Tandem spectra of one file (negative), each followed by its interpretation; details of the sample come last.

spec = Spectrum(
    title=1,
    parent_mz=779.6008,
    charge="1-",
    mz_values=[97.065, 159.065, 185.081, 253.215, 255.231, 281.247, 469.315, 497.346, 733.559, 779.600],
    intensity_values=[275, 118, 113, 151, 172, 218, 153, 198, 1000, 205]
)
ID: Best ion formula, uncertain: C46H83O9-. The spectrum may be mixed. Retention time: 7.2 min. Collision energy 35.
Fragment ions: 97.065: C6H9O- | 159.065: C7H11O4- | 185.081: C9H13O4- | 253.215: C16H29O2- | 255.231: C16H31O2- | 281.247: C18H33O2- | 469.315: C26H45O7- | 497.346: C28H49O7- | 733.559: C44H77O8- loss of C2H6O | 779.600: C46H83O9- precursor

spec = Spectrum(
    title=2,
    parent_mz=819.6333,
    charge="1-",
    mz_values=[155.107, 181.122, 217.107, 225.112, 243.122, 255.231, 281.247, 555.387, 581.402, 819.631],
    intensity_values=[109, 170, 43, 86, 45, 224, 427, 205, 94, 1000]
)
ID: Best ion formula, uncertain: C49H87O9-. Retention time: 7.2 min. Collision energy 35.
Fragment ions: 155.107: C9H15O2- | 181.122: C11H17O2- | 217.107: C10H17O5- | 225.112: C12H17O4- | 243.122: C12H19O5- | 255.231: C16H31O2- | 281.247: C18H33O2- | 555.387: C31H55O8- | 581.402: C33H57O8- | 819.631: C49H87O9- precursor

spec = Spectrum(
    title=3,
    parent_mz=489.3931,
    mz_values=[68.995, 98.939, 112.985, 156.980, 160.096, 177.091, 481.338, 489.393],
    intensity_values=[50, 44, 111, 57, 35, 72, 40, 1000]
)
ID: The ion is C31H53O4-. A better scan would help confirm this. Retention time: 7.2 min. Collision energy 35.

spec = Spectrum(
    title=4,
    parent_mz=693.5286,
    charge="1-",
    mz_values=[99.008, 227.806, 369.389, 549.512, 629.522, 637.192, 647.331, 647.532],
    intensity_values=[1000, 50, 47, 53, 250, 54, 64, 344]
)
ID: Ion C41H73O8-, likely [M-H]- of C41H74O8; structure open. A better scan would help confirm this. Retention time: 7.2 min. Collision energy 35.
Fragment ions: 99.008: C4H3O3-

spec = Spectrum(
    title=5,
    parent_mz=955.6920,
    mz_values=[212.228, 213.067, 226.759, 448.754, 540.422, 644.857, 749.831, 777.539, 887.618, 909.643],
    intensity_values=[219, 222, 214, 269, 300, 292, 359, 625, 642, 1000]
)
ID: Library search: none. No confident formula. Precursor loses C2H6O to 909.643. Retention time: 7.2 min. Collision energy 35.

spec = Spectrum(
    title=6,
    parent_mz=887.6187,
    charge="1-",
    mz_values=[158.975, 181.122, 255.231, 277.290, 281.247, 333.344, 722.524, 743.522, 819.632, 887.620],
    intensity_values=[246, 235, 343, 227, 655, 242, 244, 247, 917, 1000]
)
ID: Best ion formula, uncertain: C50H88NaO11-. Retention time: 7.2 min. Collision energy 35.
Fragment ions: 255.231: C16H31O2- | 277.290: C20H37- | 887.620: C50H88NaO11- precursor

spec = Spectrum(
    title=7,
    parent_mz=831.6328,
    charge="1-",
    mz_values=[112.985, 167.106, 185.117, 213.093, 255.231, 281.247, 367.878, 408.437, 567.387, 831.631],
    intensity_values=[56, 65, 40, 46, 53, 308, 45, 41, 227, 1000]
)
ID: Best ion formula, uncertain: C50H87O9-. Retention time: 7.2 min. Collision energy 35.
Fragment ions: 167.106: C10H15O2- | 185.117: C10H17O3- | 213.093: C14H13O2- | 255.231: C16H31O2- | 281.247: C18H33O2- | 567.387: C32H55O8- | 831.631: C50H87O9- precursor

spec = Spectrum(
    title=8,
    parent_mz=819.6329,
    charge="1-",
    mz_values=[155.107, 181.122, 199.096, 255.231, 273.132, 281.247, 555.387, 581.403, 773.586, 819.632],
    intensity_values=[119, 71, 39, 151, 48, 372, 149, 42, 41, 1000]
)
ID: Best ion formula, uncertain: C49H87O9-. Retention time: 7.2 min. Collision energy 35.
Fragment ions: 155.107: C9H15O2- | 181.122: C11H17O2- | 199.096: C10H15O4- | 255.231: C16H31O2- | 273.132: C13H21O6- | 281.247: C18H33O2- | 555.387: C31H55O8- | 581.403: C33H57O8- | 773.586: C47H81O8- loss of C2H6O | 819.632: C49H87O9- precursor

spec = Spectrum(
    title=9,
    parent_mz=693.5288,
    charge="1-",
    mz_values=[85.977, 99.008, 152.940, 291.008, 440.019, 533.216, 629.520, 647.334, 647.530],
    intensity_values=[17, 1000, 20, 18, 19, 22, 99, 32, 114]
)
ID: Ion C41H73O8-, likely [M-H]- of C41H74O8; structure open. A better scan would help confirm this. Retention time: 7.3 min. Collision energy 35.
Fragment ions: 99.008: C4H3O3-

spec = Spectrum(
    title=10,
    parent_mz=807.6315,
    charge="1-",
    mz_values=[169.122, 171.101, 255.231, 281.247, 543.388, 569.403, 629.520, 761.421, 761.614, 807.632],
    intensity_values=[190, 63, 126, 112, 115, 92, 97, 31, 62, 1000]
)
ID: Best ion formula, uncertain: C48H87O9-. Retention time: 7.3 min. Collision energy 35.
Fragment ions: 169.122: C10H17O2- | 171.101: C9H15O3- | 255.231: C16H31O2- | 281.247: C18H33O2- | 543.388: C30H55O8- | 569.403: C32H57O8- | 807.632: C48H87O9- precursor

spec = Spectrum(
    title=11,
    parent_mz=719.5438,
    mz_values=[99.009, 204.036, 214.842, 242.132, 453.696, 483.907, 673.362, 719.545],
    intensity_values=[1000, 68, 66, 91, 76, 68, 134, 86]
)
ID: Best ion formula, uncertain: C43H75O8-. Retention time: 7.3 min. Collision energy 35.
Fragment ions: 99.009: C4H3O3- | 719.545: C43H75O8- precursor

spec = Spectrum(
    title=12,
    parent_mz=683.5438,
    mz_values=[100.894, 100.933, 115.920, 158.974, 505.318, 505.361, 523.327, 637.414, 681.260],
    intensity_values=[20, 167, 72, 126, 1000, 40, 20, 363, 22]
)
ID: Best ion formula, uncertain: C40H75O8-. Some main peaks are unassigned, so the spectrum may be mixed. The spectrum may be mixed. Retention time: 7.3 min. Collision energy 35.

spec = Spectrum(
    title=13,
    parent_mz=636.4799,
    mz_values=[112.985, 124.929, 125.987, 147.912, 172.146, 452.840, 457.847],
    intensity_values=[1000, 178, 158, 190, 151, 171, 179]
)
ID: Best ion formula, uncertain: C35H67NNaO7-. Another ion of the same compound would help confirm this. Retention time: 7.3 min. Collision energy 35.
Fragment ions: 112.985: C2H2NaO4-

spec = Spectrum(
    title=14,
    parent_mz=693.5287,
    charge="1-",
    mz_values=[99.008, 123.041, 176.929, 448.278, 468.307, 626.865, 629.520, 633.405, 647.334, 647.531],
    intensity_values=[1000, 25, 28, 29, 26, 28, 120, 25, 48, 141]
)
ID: Ion C41H73O8-, likely [M-H]- of C41H74O8; structure open. A better scan would help confirm this. Retention time: 7.3 min. Collision energy 35.
Fragment ions: 99.008: C4H3O3-

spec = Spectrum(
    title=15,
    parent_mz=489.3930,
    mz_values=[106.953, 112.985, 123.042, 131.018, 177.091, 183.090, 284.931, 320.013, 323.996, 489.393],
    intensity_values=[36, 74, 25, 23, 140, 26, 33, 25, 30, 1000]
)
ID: The ion is C31H53O4-. A better scan would help confirm this. Retention time: 7.3 min. Collision energy 35.

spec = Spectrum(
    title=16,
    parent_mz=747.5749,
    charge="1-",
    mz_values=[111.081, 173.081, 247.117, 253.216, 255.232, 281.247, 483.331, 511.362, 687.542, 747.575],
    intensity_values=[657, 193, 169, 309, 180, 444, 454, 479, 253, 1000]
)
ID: Ion C45H79O8-, likely [M-H]- of C45H80O8; structure open. Retention time: 7.3 min. Collision energy 35.
Fragment ions: 111.081: C7H11O- | 173.081: C8H13O4- | 247.117: C11H19O6- | 253.216: C16H29O2- | 255.232: C16H31O2- | 281.247: C18H33O2- | 483.331: C27H47O7- | 511.362: C29H51O7- | 747.575: C45H79O8- precursor

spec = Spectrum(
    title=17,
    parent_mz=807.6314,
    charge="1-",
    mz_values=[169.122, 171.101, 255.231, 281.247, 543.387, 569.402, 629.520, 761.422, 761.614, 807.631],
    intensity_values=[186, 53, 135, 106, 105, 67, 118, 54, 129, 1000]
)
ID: Best ion formula, uncertain: C48H87O9-. Retention time: 7.3 min. Collision energy 35.
Fragment ions: 169.122: C10H17O2- | 171.101: C9H15O3- | 255.231: C16H31O2- | 281.247: C18H33O2- | 543.387: C30H55O8- | 569.402: C32H57O8- | 807.631: C48H87O9- precursor

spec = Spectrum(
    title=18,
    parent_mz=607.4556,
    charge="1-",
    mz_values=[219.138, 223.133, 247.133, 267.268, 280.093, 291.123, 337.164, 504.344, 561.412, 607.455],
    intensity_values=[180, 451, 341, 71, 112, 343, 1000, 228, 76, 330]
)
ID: Ion C36H63O7-, likely [M-H]- of C36H64O7; structure open. Retention time: 7.3 min. Collision energy 35.
Fragment ions: 219.138: C14H19O2- | 223.133: C13H19O3- | 247.133: C15H19O3- | 267.268: C18H35O- | 291.123: C16H19O5- | 337.164: C18H25O6- | 561.412: C34H57O6- loss of C2H6O | 607.455: C36H63O7- precursor

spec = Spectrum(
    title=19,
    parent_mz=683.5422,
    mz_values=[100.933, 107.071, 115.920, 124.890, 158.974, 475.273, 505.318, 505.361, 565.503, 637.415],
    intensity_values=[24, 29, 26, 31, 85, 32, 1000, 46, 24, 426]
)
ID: Best ion formula, uncertain: C40H75O8-. Some main peaks are unassigned, so the spectrum may be mixed. The spectrum may be mixed. Retention time: 7.3 min. Collision energy 35.

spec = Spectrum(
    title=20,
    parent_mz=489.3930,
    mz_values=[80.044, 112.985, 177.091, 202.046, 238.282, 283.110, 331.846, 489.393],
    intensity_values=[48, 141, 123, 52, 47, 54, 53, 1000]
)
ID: The ion is C31H53O4-. A better scan would help confirm this. Retention time: 7.4 min. Collision energy 35.

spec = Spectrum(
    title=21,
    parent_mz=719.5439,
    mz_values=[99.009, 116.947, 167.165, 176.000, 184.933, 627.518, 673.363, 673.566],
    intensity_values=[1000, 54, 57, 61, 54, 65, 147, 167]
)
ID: Best ion formula, uncertain: C43H75O8-. Retention time: 7.4 min. Collision energy 35.
Fragment ions: 99.009: C4H3O3- | 627.518: C37H71O7- loss of C6H4O

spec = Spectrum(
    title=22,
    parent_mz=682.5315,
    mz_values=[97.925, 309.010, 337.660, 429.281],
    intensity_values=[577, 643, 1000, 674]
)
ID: Likely inorganic or metal-containing ion. A better scan would help confirm this. Retention time: 7.4 min. Collision energy 35.

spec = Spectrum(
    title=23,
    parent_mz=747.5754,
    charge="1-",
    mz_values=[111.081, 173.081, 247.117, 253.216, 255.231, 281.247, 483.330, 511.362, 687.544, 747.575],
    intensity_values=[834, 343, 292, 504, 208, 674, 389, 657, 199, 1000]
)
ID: Ion C45H79O8-, likely [M-H]- of C45H80O8; structure open. Retention time: 7.4 min. Collision energy 35.
Fragment ions: 111.081: C7H11O- | 173.081: C8H13O4- | 247.117: C11H19O6- | 253.216: C16H29O2- | 255.231: C16H31O2- | 281.247: C18H33O2- | 483.330: C27H47O7- | 511.362: C29H51O7- | 747.575: C45H79O8- precursor

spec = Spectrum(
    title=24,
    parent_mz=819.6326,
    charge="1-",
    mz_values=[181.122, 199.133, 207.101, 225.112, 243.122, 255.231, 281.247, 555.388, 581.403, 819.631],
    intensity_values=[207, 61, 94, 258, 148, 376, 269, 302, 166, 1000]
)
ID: Best ion formula, uncertain: C49H87O9-. Retention time: 7.4 min. Collision energy 35.
Fragment ions: 181.122: C11H17O2- | 199.133: C11H19O3- | 207.101: C12H15O3- | 225.112: C12H17O4- | 243.122: C12H19O5- | 255.231: C16H31O2- | 281.247: C18H33O2- | 555.388: C31H55O8- | 581.403: C33H57O8- | 819.631: C49H87O9- precursor

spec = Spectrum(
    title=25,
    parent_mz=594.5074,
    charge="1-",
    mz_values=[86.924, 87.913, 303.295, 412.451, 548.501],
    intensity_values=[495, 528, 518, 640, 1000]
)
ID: Best ion formula, uncertain: C36H68NO5-. Retention time: 7.4 min. Collision energy 35.
Fragment ions: 412.451: C27H58NO- loss of C9H10O4 | 548.501: C35H66NO3- loss of CH2O2

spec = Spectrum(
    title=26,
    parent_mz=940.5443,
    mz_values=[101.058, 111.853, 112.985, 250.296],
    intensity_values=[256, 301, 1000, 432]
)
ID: Ion C52H78NO14-, likely [M+HCOO]- of C51H77NO12; structure open. Some main peaks are unassigned, so the spectrum may be mixed. The spectrum may be mixed. Retention time: 7.4 min. Collision energy 35.

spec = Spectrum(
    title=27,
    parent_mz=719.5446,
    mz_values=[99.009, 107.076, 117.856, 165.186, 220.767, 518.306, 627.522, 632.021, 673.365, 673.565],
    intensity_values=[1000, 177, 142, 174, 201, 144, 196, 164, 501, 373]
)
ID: Best ion formula, uncertain: C43H75O8-. A better scan would help confirm this. Some main peaks are unassigned, so the spectrum may be mixed. Retention time: 7.4 min. Collision energy 35.

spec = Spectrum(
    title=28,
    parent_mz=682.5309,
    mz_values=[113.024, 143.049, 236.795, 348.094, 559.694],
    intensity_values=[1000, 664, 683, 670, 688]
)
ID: Likely inorganic or metal-containing ion. A better scan would help confirm this. Retention time: 7.5 min. Collision energy 35.

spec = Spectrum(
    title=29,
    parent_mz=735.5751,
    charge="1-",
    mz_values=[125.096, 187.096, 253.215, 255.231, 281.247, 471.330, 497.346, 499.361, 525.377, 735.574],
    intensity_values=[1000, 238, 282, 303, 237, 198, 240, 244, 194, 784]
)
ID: Ion C44H79O8-, likely [M-H]- of C44H80O8; structure open. Retention time: 7.5 min. Collision energy 35.
Fragment ions: 125.096: C8H13O- | 187.096: C9H15O4- | 253.215: C16H29O2- | 255.231: C16H31O2- | 281.247: C18H33O2- | 471.330: C26H47O7- | 497.346: C28H49O7- | 499.361: C28H51O7- | 525.377: C30H53O7- | 735.574: C44H79O8- precursor

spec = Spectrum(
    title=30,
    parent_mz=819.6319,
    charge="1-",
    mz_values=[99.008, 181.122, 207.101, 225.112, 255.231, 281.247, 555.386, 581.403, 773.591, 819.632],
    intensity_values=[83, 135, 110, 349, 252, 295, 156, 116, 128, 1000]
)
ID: Best ion formula, uncertain: C49H87O9-. Retention time: 7.5 min. Collision energy 35.
Fragment ions: 99.008: C4H3O3- | 181.122: C11H17O2- | 207.101: C12H15O3- | 225.112: C12H17O4- | 255.231: C16H31O2- | 281.247: C18H33O2- | 555.386: C31H55O8- | 581.403: C33H57O8- | 773.591: C47H81O8- loss of C2H6O | 819.632: C49H87O9- precursor

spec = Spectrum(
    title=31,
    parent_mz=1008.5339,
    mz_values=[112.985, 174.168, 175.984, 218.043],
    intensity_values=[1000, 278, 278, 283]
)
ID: Best ion formula, uncertain: C53H79NNaO16-. Another ion of the same compound would help confirm this. Retention time: 7.5 min. Collision energy 35.
Fragment ions: 112.985: C2H2NaO4- | 175.984: C4H2NO7- | 218.043: C9H9NNaO4-

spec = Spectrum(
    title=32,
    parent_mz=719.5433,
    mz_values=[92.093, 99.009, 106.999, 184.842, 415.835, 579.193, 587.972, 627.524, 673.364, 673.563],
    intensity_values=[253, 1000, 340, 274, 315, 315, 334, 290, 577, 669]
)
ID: Best ion formula, uncertain: C43H75O8-. Retention time: 7.5 min. Collision energy 35.

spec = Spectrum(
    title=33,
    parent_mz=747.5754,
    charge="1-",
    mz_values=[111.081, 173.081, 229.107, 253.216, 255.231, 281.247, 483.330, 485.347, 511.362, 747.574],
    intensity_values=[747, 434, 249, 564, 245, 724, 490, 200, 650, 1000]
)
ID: Ion C45H79O8-, likely [M-H]- of C45H80O8; structure open. Retention time: 7.5 min. Collision energy 35.
Fragment ions: 111.081: C7H11O- | 173.081: C8H13O4- | 229.107: C11H17O5- | 253.216: C16H29O2- | 255.231: C16H31O2- | 281.247: C18H33O2- | 483.330: C27H47O7- | 485.347: C27H49O7- | 511.362: C29H51O7- | 747.574: C45H79O8- precursor

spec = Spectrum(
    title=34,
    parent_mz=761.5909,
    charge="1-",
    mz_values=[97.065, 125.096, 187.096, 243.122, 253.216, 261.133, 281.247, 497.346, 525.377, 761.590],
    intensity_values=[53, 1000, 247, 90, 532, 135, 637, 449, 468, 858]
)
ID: Best ion formula, uncertain: C46H81O8-. Retention time: 7.5 min. Collision energy 35.
Fragment ions: 97.065: C6H9O- | 125.096: C8H13O- | 187.096: C9H15O4- | 243.122: C12H19O5- | 253.216: C16H29O2- | 261.133: C12H21O6- | 281.247: C18H33O2- | 497.346: C28H49O7- | 525.377: C30H53O7- | 761.590: C46H81O8- precursor

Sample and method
Source: Homo sapiens
Mass spectrometer: Obitrap ID-X Tribrid
Decomposition stage: Fresh
Material: tibial bone
Clinical group: deceased body donor
Method: HILIC, negative ESI, metabolomics
Time: 2-10 days (fresh, pre-placement)
Dataset: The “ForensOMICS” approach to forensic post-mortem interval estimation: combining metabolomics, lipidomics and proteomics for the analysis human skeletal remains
